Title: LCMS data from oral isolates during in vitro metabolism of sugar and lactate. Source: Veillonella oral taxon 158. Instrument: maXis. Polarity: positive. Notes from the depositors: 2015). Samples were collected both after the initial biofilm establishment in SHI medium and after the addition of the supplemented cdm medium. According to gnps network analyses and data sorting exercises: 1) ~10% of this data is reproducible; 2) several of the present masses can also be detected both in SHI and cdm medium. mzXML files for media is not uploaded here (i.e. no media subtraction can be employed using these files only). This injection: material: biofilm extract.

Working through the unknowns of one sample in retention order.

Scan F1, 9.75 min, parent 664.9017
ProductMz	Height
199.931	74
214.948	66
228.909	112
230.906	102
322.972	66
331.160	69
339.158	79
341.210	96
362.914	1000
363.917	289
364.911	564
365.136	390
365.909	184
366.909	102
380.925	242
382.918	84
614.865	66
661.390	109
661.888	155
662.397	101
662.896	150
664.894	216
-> Likely inorganic or metal-containing ion. Confidence 0.80.

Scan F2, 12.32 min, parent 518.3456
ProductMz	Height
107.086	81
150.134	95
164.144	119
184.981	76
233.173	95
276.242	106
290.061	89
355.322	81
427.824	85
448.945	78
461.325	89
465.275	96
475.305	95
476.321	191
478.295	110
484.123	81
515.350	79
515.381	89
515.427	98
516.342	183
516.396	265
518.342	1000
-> Small ions: 164.144 C11H18N+, 107.086 C8H11+.

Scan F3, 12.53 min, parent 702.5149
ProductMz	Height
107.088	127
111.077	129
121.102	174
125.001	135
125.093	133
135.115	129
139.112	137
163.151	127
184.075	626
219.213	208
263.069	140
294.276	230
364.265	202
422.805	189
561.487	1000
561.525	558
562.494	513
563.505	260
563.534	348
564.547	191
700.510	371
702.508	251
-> Best ion formula, uncertain: C38H73NO8P+.
Peak assignments: 702.508 = precursor | 563.505 = C36H67O4+ | 562.494 = C32H69NO4P+ | 561.525 = C37H69O3+ | 561.487 = C36H65O4+ | 294.276 = C19H36NO+ | 139.112 = C9H15O+ | 135.115 = C10H15+ | 125.001 = C2H6O4P+ | 121.102 = C9H13+

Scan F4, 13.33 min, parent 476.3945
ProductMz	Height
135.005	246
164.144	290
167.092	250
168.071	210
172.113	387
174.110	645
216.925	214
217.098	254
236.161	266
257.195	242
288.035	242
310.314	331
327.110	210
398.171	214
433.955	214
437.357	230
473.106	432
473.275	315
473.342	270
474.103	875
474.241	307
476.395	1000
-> Small ions: 164.144 C11H18N+.
